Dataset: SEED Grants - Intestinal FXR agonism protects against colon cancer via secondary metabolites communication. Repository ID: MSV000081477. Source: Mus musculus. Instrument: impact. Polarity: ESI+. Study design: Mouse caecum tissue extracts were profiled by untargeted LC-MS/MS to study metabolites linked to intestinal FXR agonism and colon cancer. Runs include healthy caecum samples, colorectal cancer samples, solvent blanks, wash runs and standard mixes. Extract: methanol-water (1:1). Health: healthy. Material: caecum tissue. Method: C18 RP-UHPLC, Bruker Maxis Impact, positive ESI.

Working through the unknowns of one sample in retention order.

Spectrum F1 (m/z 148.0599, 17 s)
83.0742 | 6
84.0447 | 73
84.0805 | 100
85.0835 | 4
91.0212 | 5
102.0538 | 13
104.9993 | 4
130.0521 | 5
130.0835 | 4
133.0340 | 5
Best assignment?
glutamic acid, NC(CCC(=O)O)C(=O)O; C5H9NO4, [M+H]+. No standard was run.

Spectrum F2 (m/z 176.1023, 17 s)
85.0503 | 6
86.0620 | 4
98.0609 | 5
99.0309 | 4
100.0509 | 6 [C3H6N3O+]
102.0528 | 5
102.0938 | 4
113.0697 | 100 [C5H9N2O+]
114.0556 | 16
115.0564 | 7
116.0690 | 12
118.9785 | 4
128.0695 | 5
130.0721 | 5
148.0621 | 4
159.0735 | 10
What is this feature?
Likely formula C6H13N3O3 ([M+H]+, ion C6H14N3O3+). A better scan would help confirm this.
Candidates for C6H13N3O3 [M+H]+, with the chance of each: Citrulline, NC(=O)NCCCC(N)C(=O)O (0.25); 5-Guanidino-2-hydroxypentanoic acid, N=C(N)NCCCC(O)C(=O)O (0.06); something else (0.69)

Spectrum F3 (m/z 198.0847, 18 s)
83.0605 | 8 [C4H7N2+]
93.0437 | 17 [C5H5N2+]
94.0526 | 12 [C5H6N2+•]
95.0578 | 8 [C3H8N2Na+]
107.0600 | 14 [C6H7N2+]
110.0706 | 100 [C5H8N3+]
111.0725 | 8
121.0725 | 11 [C5H10N2Na+]
122.0836 | 18
123.0876 | 7
126.0540 | 6 [C6H8NO2+]
133.0776 | 5
151.0867 | 21
153.0691 | 6
156.0774 | 7
163.0858 | 8
179.0787 | 11
181.0944 | 16
Best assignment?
Likely Citrulline, NC(=O)NCCCC(N)C(=O)O (C6H13N3O3, [M+Na]+). Likely class: Carboxylic acids and derivatives. This ion alone may not settle the call.

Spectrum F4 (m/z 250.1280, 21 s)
104.0506 | 12
131.0584 | 19
132.0434 | 21 [C8H6NO+]
132.1007 | 18 [C6H14NO2+]
148.0603 | 11 [C5H10NO4+]
160.0416 | 20
162.0525 | 19
162.0766 | 31
168.1017 | 62 [C9H14NO2+]
178.0495 | 16
186.1115 | 100 [C9H16NO3+]
188.0337 | 12
192.0506 | 20 [C6H10NO6+]
206.0422 | 34
207.0497 | 13
208.0613 | 27
214.1114 | 13
234.0398 | 11
Which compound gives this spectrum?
Likely formula C10H19NO6 ([M+H]+, ion C10H20NO6+).
Candidates for C10H19NO6 [M+H]+, with the chance of each: Conagenin, CC(O)C(C)C(O)C(=O)NC(C)(CO)C(=O)O (0.23); something else (0.77)

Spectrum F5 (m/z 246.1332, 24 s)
84.0436 | 16 [C4H6NO+]
111.0477 | 14
116.0694 | 13 [C5H10NO2+]
122.0933 | 19
128.0689 | 24
130.0476 | 12
132.0623 | 13
136.1153 | 10
137.1052 | 12
139.0850 | 12
140.1042 | 14
156.1017 | 11 [C8H14NO2+]
182.1170 | 36 [C10H16NO2+]
184.0645 | 11
184.0957 | 100 [C9H14NO3+]
185.0738 | 11
198.0750 | 9 [C9H12NO4+]
200.1273 | 40 [C10H18NO3+]
Best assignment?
Likely formula C11H19NO5 ([M+H]+, ion C11H20NO5+).

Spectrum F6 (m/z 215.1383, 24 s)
83.0628 | 6
84.0818 | 18
100.0770 | 6
114.0529 | 16
116.0709 | 29 [C5H10NO2+]
124.0757 | 6 [C7H10NO+]
125.0715 | 19 [C6H9N2O+]
130.0860 | 10 [C6H12NO2+]
133.0837 | 6
134.0973 | 9
135.0529 | 5
144.0818 | 6
153.0501 | 5
167.1086 | 7
178.1123 | 7
198.0770 | 19
198.1113 | 100 [C10H16NO3+]
199.1136 | 12
Annotation?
Likely formula C10H18N2O3 ([M+H]+, ion C10H19N2O3+).

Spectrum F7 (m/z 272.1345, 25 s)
98.0349 | 8 [C3H4N3O+]
110.0340 | 47 [C4H4N3O+]
110.0709 | 8 [C5H8N3+]
115.0755 | 19 [C6H11O2+]
123.0468 | 10
137.0697 | 10 [C7H9N2O+]
138.0268 | 8
140.1181 | 9 [C7H14N3+]
141.1020 | 8 [C7H13N2O+]
142.0867 | 9 [C7H12NO2+]
149.0693 | 7
166.0967 | 100 [C8H12N3O+]
167.1023 | 16
186.1211 | 7
212.1026 | 51 [C9H14N3O3+]
213.1027 | 9
225.1238 | 8
255.1355 | 9
Which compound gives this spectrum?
Best ion formula, uncertain: C10H18N5O4+.

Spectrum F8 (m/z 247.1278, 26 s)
84.0450 | 47 [C4H6NO+]
118.0864 | 8 [C5H12NO2+]
130.0506 | 16
156.1011 | 20 [C8H14NO2+]
157.1035 | 8
183.1098 | 8
184.0964 | 100 [C9H14NO3+]
185.0683 | 6
185.0994 | 20
230.1023 | 14 [C10H16NO5+]
What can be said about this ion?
[M+H]+ of C10H18N2O5; best candidate, uncertain: gamma-glutamylvaline, CC(C)C(NC(=O)CCC(N)C(=O)O)C(=O)O. Likely class: Carboxylic acids and derivatives.
Candidates for C10H18N2O5 [M+H]+, with the chance of each: gamma-glutamylvaline, CC(C)C(NC(=O)CCC(N)C(=O)O)C(=O)O (0.52); 2-amino-5-[[(1S)-1-carboxybutyl]amino]-5-oxopentanoic acid, CCCC(NC(=O)CCC(N)C(=O)O)C(=O)O (0.04); H-glu-val-oh, CC(C)C(NC(=O)C(N)CCC(=O)O)C(=O)O (0.03); something else (0.41)

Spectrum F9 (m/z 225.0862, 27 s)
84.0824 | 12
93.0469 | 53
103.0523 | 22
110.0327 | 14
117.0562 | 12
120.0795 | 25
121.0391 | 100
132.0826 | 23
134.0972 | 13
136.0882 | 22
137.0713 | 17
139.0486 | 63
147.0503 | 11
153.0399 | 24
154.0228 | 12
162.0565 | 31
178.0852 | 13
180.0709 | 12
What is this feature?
Likely formula C10H12N2O4 ([M+H]+, ion C10H13N2O4+).

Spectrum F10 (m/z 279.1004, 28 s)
84.0459 | 39
102.0560 | 8
104.0533 | 28 [C4H10NS+]
116.0663 | 16
120.0806 | 17 [C8H10N+]
122.0593 | 24 [C7H8NO+]
130.0520 | 18 [C8H6N2+•]
133.0311 | 100 [C5H9O2S+ from *C(CCSC)C(=O)O]
140.0374 | 18 [C3H10NO3S+]
142.0488 | 7 [C6H8NO3+]
145.0744 | 23
146.0606 | 10 [C9H8NO+]
150.0571 | 15 [C5H12NO2S+ from *NC(CCSC)C(=O)O]
157.0838 | 10
168.0641 | 35 [C8H10NO3+]
173.0690 | 13
184.0979 | 7
216.0712 | 16
Best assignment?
Likely gamma-Glutamylmethionine, CSCCC(NC(=O)CCC(N)C(=O)O)C(=O)O (C10H18N2O5S, [M+H]+). Likely class: Carboxylic acids and derivatives.
Candidates for C10H18N2O5S [M+H]+, with the chance of each: gamma-Glutamylmethionine, CSCCC(NC(=O)CCC(N)C(=O)O)C(=O)O (0.71); something else (0.29)

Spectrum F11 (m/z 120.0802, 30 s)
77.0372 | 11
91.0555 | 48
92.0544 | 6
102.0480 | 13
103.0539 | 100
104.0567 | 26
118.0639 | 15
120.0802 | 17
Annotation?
The ion is C8H10N+. A better scan would help confirm this.

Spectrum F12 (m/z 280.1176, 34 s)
91.0542 | 50 [C7H7+]
102.0520 | 8
103.0566 | 18
119.0486 | 39 [C8H7O+]
123.0801 | 33 [C8H11O+]
136.0749 | 100 [C8H10NO+]
140.0360 | 13
165.0588 | 11
169.1326 | 12
170.0948 | 10 [C12H12N+]
174.0914 | 16 [C11H12NO+]
177.1136 | 9
201.0986 | 7
215.1421 | 11
216.0991 | 15
234.1107 | 7 [C13H16NO3+]
235.1071 | 16
264.1028 | 9
What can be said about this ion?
Likely formula C14H17NO5 ([M+H]+, ion C14H18NO5+).

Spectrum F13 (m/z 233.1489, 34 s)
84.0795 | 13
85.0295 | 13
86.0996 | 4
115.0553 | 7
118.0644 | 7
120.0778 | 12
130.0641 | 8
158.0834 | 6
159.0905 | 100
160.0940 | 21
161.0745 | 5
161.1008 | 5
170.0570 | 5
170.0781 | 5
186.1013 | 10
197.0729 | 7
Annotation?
Best ion formula, uncertain: C10H21N2O4+.

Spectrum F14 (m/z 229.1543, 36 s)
84.0816 | 9
87.0628 | 6
94.0659 | 4
110.0568 | 5
114.0565 | 10
130.0832 | 5
135.0695 | 5
136.0717 | 9
147.0835 | 5
149.0721 | 6
158.0612 | 7
159.0905 | 11 [C10H11N2+]
184.0962 | 100 [C9H14NO3+]
185.1007 | 11
193.0981 | 5
212.0915 | 18
213.1555 | 6
214.0952 | 4
Best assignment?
Likely formula C11H20N2O3 ([M+H]+, ion C11H21N2O3+).

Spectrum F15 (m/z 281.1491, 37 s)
91.0533 | 22 [C7H7+]
103.0536 | 7 [C8H7+]
119.0485 | 28 [C8H7O+]
120.0797 | 11 [C8H10N+]
123.0418 | 9
123.0838 | 14
130.0642 | 7 [C9H8N+]
132.0779 | 9
136.0752 | 100 [C8H10NO+]
137.0798 | 9
140.0315 | 18
144.0844 | 9
147.0438 | 7 [C9H7O2+]
166.0866 | 8 [C9H12NO2+]
193.1009 | 6
218.0961 | 7
263.1053 | 13
281.1469 | 8 [C14H21N2O4+ precursor]
Identity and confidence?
Likely formula C14H20N2O4 ([M+H]+, ion C14H21N2O4+). Likely class: Carboxylic acids and derivatives.
Candidates for C14H20N2O4 [M+H]+, with the chance of each: CCCC(NC(=O)C(N)Cc1ccc(O)cc1)C(=O)O (in silico) (0.09); CCCC(N)C(=O)NC(Cc1ccc(O)cc1)C(=O)O (0.07); Tyrosyl-Valine, CC(C)C(NC(=O)C(N)Cc1ccc(O)cc1)C(=O)O (0.05); 2-(butylcarbamoylamino)-3-(4-hydroxyphenyl)propanoic acid, CCCCNC(=O)NC(Cc1ccc(O)cc1)C(=O)O (0.03); CCC(CNC(=O)C(N)Cc1ccc(O)cc1)C(=O)O (0.03); something else (0.73)

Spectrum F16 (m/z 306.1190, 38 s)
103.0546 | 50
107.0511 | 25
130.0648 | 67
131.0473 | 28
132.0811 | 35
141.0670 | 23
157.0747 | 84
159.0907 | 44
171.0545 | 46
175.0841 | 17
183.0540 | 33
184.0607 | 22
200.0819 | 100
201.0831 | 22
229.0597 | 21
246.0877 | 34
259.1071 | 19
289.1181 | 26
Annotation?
Ranked ion formulas (unconfirmed): C13H16N5O4+, score 0.55. Top candidate: [M+H]+ of C13H15N5O4. Under C13H16N5O4+: fragment formulas: 246.0877 C12H12N3O3+, 229.0597 C12H9N2O3+, 200.0819 C11H10N3O+, 183.0540 C11H7N2O+, 171.0545 C10H7N2O+, 159.0907 C10H11N2+, 157.0747 C10H9N2+, 132.0811 C9H10N+, 130.0648 C9H8N+, 103.0546 C8H7+.

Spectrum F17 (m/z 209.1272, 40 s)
118.0661 | 5
147.0881 | 4
149.1070 | 100 [C9H13N2+]
150.1090 | 16
163.1232 | 8 [C10H15N2+]
191.1192 | 20
192.1167 | 6
209.1252 | 15
Which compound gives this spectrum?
The ion is C11H17N2O2+. A better scan would help confirm this.

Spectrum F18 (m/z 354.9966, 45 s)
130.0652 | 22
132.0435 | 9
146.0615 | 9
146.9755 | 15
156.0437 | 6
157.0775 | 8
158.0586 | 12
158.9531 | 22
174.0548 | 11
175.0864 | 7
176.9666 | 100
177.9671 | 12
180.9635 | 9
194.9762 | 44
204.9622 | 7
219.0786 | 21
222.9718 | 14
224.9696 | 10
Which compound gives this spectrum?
By mass alone: 130.0652 C9H8N+. Commonly read as 130.0652 (indole methylene), though other structures fit. Ranked ion formulas (unconfirmed): C14H12ClN2O3S2+, score 0.11.

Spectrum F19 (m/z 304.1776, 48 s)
98.0588 | 12 [C5H8NO+]
120.0804 | 11 [C8H10N+]
158.0591 | 4 [C10H8NO+]
159.1132 | 8 [C7H15N2O2+]
172.1103 | 7
175.0840 | 8
200.1069 | 18 [C13H14NO+]
217.1329 | 61 [C13H17N2O+]
218.1361 | 10
245.1285 | 100 [C14H17N2O2+]
246.1320 | 19
304.1770 | 15 [C15H22N5O2+ precursor]
What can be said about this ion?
Likely N=C(N)NCCCC1NC(=O)C(Cc2ccccc2)NC1=O or a close isomer (C15H21N5O2, [M+H]+).
Candidates for C15H21N5O2 [M+H]+, with the chance of each: N=C(N)NCCCC1NC(=O)C(Cc2ccccc2)NC1=O (0.73); something else (0.27)

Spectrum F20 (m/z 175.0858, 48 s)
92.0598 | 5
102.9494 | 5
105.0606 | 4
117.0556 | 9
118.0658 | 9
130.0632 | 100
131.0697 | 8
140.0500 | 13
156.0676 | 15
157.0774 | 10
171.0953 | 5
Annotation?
The ion is C10H11N2O+. A better scan would help confirm this. Much of the strong signal is not assigned to this ion.

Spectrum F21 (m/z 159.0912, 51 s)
89.0401 | 7
90.0431 | 10
95.9749 | 7
102.0493 | 6
105.0688 | 6 [C8H9+]
115.0553 | 64
116.0489 | 28 [C8H6N+]
117.0568 | 100 [C8H7N+•]
117.1006 | 6
118.0560 | 6
130.0637 | 83 [C9H8N+]
131.0674 | 14
132.0789 | 37
133.0809 | 7
140.0464 | 11
142.0646 | 27 [C10H8N+]
143.0706 | 21
144.0431 | 7
What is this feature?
Likely formula C10H10N2 ([M+H]+, ion C10H11N2+). Likely class: Indoles and derivatives. A better scan would help confirm this.
Candidates for C10H10N2 [M+H]+, with the chance of each: 1,2,3,4-tetrahydropyrrolo[2,3-b]indole, c1ccc2c3c([nH]c2c1)NCC3 (0.35); 3-(aziridin-2-yl)-1H-indole, c1ccc2c(C3CN3)c[nH]c2c1 (0.13); 2-(1H-indol-3-yl)ethanimine, N=CCc1c[nH]c2ccccc12 (0.07); something else (0.45)

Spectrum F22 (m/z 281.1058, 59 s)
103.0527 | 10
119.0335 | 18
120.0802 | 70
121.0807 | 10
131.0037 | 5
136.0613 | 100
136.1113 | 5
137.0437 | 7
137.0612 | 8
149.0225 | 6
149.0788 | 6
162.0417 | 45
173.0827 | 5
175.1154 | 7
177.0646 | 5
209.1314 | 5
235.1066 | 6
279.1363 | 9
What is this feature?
By mass alone: 136.1113 C9H14N+, 120.0802 C8H10N+. Commonly read as 120.0802 (phenylalanine immonium), though other structures fit.

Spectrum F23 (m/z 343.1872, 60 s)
113.0712 | 9 [C5H9N2O+]
127.0478 | 5
130.0648 | 63 [C9H8N+]
131.0689 | 7
132.0818 | 6
153.0651 | 31 [C7H9N2O2+]
155.0804 | 100 [C7H11N2O2+]
157.0758 | 8 [C10H9N2+]
159.0871 | 5 [C5H11N4O2+]
169.0755 | 7 [C11H9N2+]
170.0615 | 37
239.1192 | 7
240.1248 | 6
284.1387 | 100 [C16H18N3O2+]
285.1450 | 26
298.1623 | 5
326.1605 | 11 [C17H20N5O2+]
343.1892 | 22 [C17H23N6O2+ precursor]
Best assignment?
[M+H]+ of C17H22N6O2; a weak lead is NC(N)=NCCCC1NC(=O)C(Cc2c[nH]c3ccccc23)NC1=O or something close to it. Likely class: Indoles and derivatives.
Candidates for C17H22N6O2 [M+H]+, with the chance of each: NC(N)=NCCCC1NC(=O)C(Cc2c[nH]c3ccccc23)NC1=O (0.53); something else (0.47)

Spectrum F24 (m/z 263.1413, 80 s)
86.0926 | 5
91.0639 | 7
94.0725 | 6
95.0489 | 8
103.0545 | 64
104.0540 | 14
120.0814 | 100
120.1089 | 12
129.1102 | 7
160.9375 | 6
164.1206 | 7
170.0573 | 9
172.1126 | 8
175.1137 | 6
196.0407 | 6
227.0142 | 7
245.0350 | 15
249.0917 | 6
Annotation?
By mass alone: 120.0814 C8H10N+, 103.0545 C8H7+. Commonly read as 120.0814 (phenylalanine immonium), though other structures fit.

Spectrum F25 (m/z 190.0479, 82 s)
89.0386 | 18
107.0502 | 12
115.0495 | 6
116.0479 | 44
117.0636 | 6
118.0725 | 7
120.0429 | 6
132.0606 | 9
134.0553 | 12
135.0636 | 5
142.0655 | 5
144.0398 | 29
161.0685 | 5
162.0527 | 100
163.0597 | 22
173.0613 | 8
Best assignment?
Neutral losses: CO to 162.0527, C2H2O3 to 116.0479. By mass alone: 115.0495 C4H7N2O2+, 89.0386 C7H5+.
